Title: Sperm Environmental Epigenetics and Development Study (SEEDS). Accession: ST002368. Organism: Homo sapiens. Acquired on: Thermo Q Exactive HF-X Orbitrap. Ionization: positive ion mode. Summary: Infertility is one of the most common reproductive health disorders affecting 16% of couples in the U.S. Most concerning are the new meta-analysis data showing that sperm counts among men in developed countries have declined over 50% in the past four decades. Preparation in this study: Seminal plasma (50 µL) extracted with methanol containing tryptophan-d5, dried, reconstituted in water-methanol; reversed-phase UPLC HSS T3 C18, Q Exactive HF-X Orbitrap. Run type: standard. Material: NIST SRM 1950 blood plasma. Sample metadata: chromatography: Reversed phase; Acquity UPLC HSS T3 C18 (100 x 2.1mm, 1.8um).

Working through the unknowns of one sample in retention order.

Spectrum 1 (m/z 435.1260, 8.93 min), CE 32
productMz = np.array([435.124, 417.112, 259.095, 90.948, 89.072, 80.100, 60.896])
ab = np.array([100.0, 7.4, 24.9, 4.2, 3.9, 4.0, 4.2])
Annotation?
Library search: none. Formula candidates: C14H28O13P+ (score 0.65, explains 32%). The first would be C14H27O13P as [M+H]+. Losses from the precursor: C6H8O6 to 259.095.

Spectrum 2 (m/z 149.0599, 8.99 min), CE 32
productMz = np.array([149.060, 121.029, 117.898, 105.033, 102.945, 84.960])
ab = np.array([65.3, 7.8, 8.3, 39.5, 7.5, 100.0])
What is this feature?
Best ion formula, uncertain: C9H9O2+. This scan alone may not settle the call. The spectrum may be mixed.

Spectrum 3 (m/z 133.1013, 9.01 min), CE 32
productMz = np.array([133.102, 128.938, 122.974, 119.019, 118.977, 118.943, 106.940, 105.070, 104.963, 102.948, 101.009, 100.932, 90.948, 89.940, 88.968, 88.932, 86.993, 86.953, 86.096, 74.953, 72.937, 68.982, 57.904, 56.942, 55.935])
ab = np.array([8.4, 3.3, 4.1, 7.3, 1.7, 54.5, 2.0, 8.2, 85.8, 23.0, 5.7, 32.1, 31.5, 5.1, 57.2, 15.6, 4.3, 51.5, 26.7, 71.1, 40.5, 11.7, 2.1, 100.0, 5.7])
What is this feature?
Reads as inorganic or metal-containing ion. The spectrum may be mixed.

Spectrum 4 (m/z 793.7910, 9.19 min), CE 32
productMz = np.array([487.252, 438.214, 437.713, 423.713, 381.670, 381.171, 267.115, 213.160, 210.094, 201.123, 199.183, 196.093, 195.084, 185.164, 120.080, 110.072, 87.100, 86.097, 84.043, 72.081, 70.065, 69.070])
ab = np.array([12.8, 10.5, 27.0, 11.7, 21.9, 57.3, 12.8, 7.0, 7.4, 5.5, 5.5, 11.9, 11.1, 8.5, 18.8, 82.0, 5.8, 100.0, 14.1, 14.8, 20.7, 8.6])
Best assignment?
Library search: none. Formula: undetermined. By mass alone: 110.072 C5H8N3+, 86.097 C5H12N+, 72.081 C4H10N+, 70.065 C4H8N+, 69.070 C5H9+. Commonly read as 110.072 (histidine immonium), 86.097 (leucine or isoleucine immonium), 70.065 (proline immonium), though other structures fit. The spectrum may be mixed.

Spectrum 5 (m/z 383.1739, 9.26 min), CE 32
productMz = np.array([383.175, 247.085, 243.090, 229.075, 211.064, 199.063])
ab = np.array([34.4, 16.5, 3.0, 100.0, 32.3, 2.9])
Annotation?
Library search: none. Formula: undetermined.

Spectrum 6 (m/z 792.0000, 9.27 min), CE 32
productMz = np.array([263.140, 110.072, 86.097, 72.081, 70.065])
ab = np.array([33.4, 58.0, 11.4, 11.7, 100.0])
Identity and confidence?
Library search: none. Formula: undetermined. By mass alone: 110.072 C5H8N3+, 86.097 C5H12N+, 72.081 C4H10N+, 70.065 C4H8N+. Commonly read as 110.072 (histidine immonium), 70.065 (proline immonium), though other structures fit. The spectrum may be mixed.

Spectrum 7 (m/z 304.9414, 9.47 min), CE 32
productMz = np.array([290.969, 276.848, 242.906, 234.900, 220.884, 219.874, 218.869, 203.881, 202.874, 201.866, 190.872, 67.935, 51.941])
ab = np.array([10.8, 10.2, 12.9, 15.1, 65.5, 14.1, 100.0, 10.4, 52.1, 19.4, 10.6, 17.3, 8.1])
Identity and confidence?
Reads as inorganic or metal-containing ion. The spectrum may be mixed.

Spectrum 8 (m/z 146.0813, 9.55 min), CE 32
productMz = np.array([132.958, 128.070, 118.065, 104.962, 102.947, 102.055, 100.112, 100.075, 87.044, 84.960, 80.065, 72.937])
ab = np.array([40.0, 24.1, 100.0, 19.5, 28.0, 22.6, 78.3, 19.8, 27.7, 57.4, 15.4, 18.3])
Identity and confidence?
Best ion formula, uncertain: C6H12NO3+. Much of the strong signal is not assigned to this ion. The spectrum may be mixed.
